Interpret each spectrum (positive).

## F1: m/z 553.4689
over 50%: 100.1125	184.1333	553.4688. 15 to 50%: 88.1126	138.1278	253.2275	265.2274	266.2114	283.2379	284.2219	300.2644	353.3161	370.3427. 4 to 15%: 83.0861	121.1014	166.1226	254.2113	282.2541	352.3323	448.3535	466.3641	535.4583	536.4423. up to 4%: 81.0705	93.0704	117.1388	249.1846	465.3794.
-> C31H61N4O4+; most likely C31H60N4O4 as [M+H]+. No structure assigned. tR 8.7 min.
Peaks: 553.4688 = C31H61N4O4+ (precursor); 536.4423 = C31H58N3O4+ (loss of NH3); 535.4583 = C31H59N4O3+ (loss of H2O); 466.3641 = C26H48N3O4+ (loss of C5H13N); 352.3323 = C21H42N3O+; 283.2379 = C16H31N2O2+; 282.2541 = C16H32N3O+; 265.2274 = C16H29N2O+; 253.2275 = C15H29N2O+; 184.1333 = C10H18NO2+; 166.1226 = C10H16NO+; 138.1278 = C9H16N+; 117.1388 = C6H17N2+; 100.1125 = C6H14N+; 93.0704 = C7H9+; 88.1126 = C5H14N+; 83.0861 = C6H11+; 81.0705 = C6H9+

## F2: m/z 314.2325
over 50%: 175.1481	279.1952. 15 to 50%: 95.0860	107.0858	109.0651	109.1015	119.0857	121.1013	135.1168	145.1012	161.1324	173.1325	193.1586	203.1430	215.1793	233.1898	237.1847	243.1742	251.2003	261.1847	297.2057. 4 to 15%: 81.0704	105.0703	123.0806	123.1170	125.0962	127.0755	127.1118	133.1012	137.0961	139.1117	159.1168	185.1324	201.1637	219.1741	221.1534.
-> C17H32NO4+; most likely C17H28O4 as [M+NH4]+. No structure assigned. tR 8.7 min.
Peaks: 243.1742 = C17H23O+ (loss of H9NO3); 237.1847 = C15H25O2+ (loss of C2H7NO2); 233.1898 = C16H25O+ (loss of CH7NO3); 221.1534 = C14H21O2+ (loss of C3H11NO2); 219.1741 = C15H23O+ (loss of C2H9NO3); 215.1793 = C16H23+ (loss of CH9NO4); 203.1430 = C14H19O+ (loss of C3H13NO3); 201.1637 = C15H21+ (loss of C2H11NO4); 193.1586 = C13H21O+ (loss of C4H11NO3); 185.1324 = C14H17+ (loss of C3H15NO4); 161.1324 = C12H17+ (loss of C5H15NO4); 159.1168 = C12H15+ (loss of C5H17NO4); 145.1012 = C11H13+ (loss of C6H19NO4); 139.1117 = C9H15O+ (loss of C8H17NO3); 137.0961 = C9H13O+ (loss of C8H19NO3); 135.1168 = C10H15+ (loss of C7H17NO4); 133.1012 = C10H13+ (loss of C7H19NO4); 127.1118 = C8H15O+ (loss of C9H17NO3); 127.0755 = C7H11O2+ (loss of C10H21NO2); 125.0962 = C8H13O+ (loss of C9H19NO3); 123.1170 = C9H15+ (loss of C8H17NO4); 119.0857 = C9H11+ (loss of C8H21NO4); 109.1015 = C8H13+; 109.0651 = C7H9O+; 107.0858 = C8H11+; 105.0703 = C8H9+; 95.0860 = C7H11+; 81.0704 = C6H9+

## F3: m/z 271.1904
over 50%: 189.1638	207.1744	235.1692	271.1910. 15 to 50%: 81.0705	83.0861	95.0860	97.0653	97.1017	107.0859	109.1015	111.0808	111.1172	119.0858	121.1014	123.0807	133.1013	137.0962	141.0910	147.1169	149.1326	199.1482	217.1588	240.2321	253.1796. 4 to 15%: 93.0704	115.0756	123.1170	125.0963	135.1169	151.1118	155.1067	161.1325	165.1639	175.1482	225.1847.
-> C15H27O4+; most likely C15H26O4 as [M+H]+. No structure assigned. Likely class: Fatty Acyls. tR 8.7 min.
Peaks: 271.1910 = C15H27O4+ (precursor); 235.1692 = C15H23O2+ (loss of 2 H2O); 225.1847 = C14H25O2+ (loss of CH2O2); 217.1588 = C15H21O+ (loss of 3 H2O); 207.1744 = C14H23O+ (loss of CH2O2 + H2O); 199.1482 = C15H19+ (loss of H8O4); 189.1638 = C14H21+ (loss of CH6O4); 175.1482 = C13H19+ (loss of C2H8O4); 165.1639 = C12H21+ (loss of C3H6O4); 161.1325 = C12H17+ (loss of C3H10O4); 155.1067 = C9H15O2+ (loss of C6H12O2); 151.1118 = C10H15O+ (loss of C5H12O3); 149.1326 = C11H17+ (loss of C4H10O4); 147.1169 = C11H15+ (loss of C4H12O4); 141.0910 = C8H13O2+ (loss of C7H14O2); 137.0962 = C9H13O+ (loss of C6H14O3); 135.1169 = C10H15+ (loss of C5H12O4); 133.1013 = C10H13+ (loss of C5H14O4); 125.0963 = C8H13O+ (loss of C7H14O3); 123.1170 = C9H15+ (loss of C6H12O4); 119.0858 = C9H11+ (loss of C6H16O4); 115.0756 = C6H11O2+ (loss of C9H16O2); 111.1172 = C8H15+ (loss of C7H12O4); 111.0808 = C7H11O+ (loss of C8H16O3); 109.1015 = C8H13+ (loss of C7H14O4); 107.0859 = C8H11+ (loss of C7H16O4); 97.1017 = C7H13+ (loss of C8H14O4); 97.0653 = C6H9O+ (loss of C9H18O3); 95.0860 = C7H11+ (loss of C8H16O4); 93.0704 = C7H9+ (loss of C8H18O4); 83.0861 = C6H11+ (loss of C9H16O4); 81.0705 = C6H9+ (loss of C9H18O4)

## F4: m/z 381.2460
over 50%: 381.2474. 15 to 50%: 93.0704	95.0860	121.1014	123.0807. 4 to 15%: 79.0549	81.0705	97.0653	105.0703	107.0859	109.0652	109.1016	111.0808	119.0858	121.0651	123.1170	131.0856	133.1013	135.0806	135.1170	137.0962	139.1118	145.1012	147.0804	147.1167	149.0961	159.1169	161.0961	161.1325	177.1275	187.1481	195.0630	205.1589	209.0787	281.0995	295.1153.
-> By mass alone: 161.1325 C12H17+, 159.1169 C12H15+, 149.0961 C10H13O+, 147.0804 C10H11O+, 145.1012 C11H13+, 139.1118 C9H15O+, 137.0962 C9H13O+, 135.1170 C10H15+, 135.0806 C9H11O+, 133.1013 C10H13+, 131.0856 C10H11+, 123.1170 C9H15+, 121.0651 C8H9O+, 119.0858 C9H11+, 111.0808 C7H11O+, 109.1016 C8H13+, 109.0652 C7H9O+, 107.0859 C8H11+, 105.0703 C8H9+, 97.0653 C6H9O+, 95.0860 C7H11+, 93.0704 C7H9+, 81.0705 C6H9+, 79.0549 C6H7+. Tentative formulas, best first: C22H37O3S+ 0.31. tR 8.8 min.

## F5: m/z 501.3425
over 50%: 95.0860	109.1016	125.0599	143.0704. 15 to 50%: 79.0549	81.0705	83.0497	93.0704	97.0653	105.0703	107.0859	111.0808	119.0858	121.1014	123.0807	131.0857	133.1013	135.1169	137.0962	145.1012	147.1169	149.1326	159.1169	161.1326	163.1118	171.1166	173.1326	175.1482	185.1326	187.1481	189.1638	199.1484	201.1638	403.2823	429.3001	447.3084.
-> C27H49O8+; most likely C27H48O8 as [M+H]+. No structure assigned. tR 8.8 min.
Peaks: 429.3001 = C27H41O4+ (loss of H8O4); 201.1638 = C15H21+; 199.1484 = C15H19+; 189.1638 = C14H21+; 187.1481 = C14H19+; 185.1326 = C14H17+; 175.1482 = C13H19+; 173.1326 = C13H17+; 171.1166 = C13H15+; 163.1118 = C11H15O+; 161.1326 = C12H17+; 159.1169 = C12H15+; 149.1326 = C11H17+; 147.1169 = C11H15+; 145.1012 = C11H13+; 143.0704 = C7H11O3+; 137.0962 = C9H13O+; 135.1169 = C10H15+; 133.1013 = C10H13+; 131.0857 = C10H11+; 125.0599 = C7H9O2+; 119.0858 = C9H11+; 111.0808 = C7H11O+; 109.1016 = C8H13+; 107.0859 = C8H11+; 105.0703 = C8H9+; 97.0653 = C6H9O+; 95.0860 = C7H11+; 93.0704 = C7H9+; 83.0497 = C5H7O+; 81.0705 = C6H9+; 79.0549 = C6H7+

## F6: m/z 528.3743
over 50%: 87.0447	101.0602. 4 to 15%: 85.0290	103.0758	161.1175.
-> Tentative composition C25H54NO10+. This spectrum alone may not be enough to confirm it. tR 8.8 min.
Peaks: 161.1175 = C8H17O3+; 103.0758 = C5H11O2+; 101.0602 = C5H9O2+; 87.0447 = C4H7O2+; 85.0290 = C4H5O2+

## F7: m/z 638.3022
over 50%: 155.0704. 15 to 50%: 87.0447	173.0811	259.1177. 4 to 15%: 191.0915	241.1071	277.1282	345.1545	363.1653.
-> Likely CC(O)CC(=O)OC(C)CC(=O)OC(C)CC(=O)OC(C)CC(=O)OC(C)CC(=O)OC(C)CC(=O)OC(C)CC(=O)O (C28H44O15, [M+NH4]+). Likely class: Carboxylic acids and derivatives. tR 8.8 min.
Possible structures for C28H44O15 [M+NH4]+ (probability): CC(O)CC(=O)OC(C)CC(=O)OC(C)CC(=O)OC(C)CC(=O)OC(C)CC(=O)OC(C)CC(=O)OC(C)CC(=O)O, p=75%; none of these, p=25%
Peaks: 363.1653 = C16H27O9+; 345.1545 = C16H25O8+; 277.1282 = C12H21O7+; 259.1177 = C12H19O6+; 241.1071 = C12H17O5+; 191.0915 = C8H15O5+; 173.0811 = C8H13O4+; 155.0704 = C8H11O3+; 87.0447 = C4H7O2+

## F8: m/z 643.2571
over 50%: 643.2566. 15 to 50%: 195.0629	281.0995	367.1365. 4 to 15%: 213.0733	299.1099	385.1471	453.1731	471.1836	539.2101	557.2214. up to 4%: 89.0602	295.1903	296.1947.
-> Tentatively CC(O)CC(=O)OC(C)CC(=O)OC(C)CC(=O)OC(C)CC(=O)OC(C)CC(=O)OC(C)CC(=O)OC(C)CC(=O)O (C28H44O15, [M+Na]+). Likely class: Carboxylic acids and derivatives. tR 8.9 min.
Possible structures for C28H44O15 [M+Na]+ (probability): CC(O)CC(=O)OC(C)CC(=O)OC(C)CC(=O)OC(C)CC(=O)OC(C)CC(=O)OC(C)CC(=O)OC(C)CC(=O)O, p=53%; none of these, p=47%
Peaks: 643.2566 = C28H44NaO15+ (precursor); 557.2214 = C24H38NaO13+ (loss of C4H6O2); 539.2101 = C24H36NaO12+ (loss of C4H8O3); 453.1731 = C20H30NaO10+ (loss of C8H14O5); 385.1471 = C16H26NaO9+; 367.1365 = C16H24NaO8+; 281.0995 = C12H18NaO6+; 213.0733 = C8H14NaO5+; 195.0629 = C8H12NaO4+; 89.0602 = C4H9O2+

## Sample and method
Study organism: Bacillariophyta
MS platform: Q Exactive
Preparation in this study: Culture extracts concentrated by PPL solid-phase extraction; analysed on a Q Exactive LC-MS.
Study design: The design appears to include several culture groups (coded 1, 2 and C) with blanks and a pooled QC.
Sample metadata: extract: PPL solid-phase extraction
Study: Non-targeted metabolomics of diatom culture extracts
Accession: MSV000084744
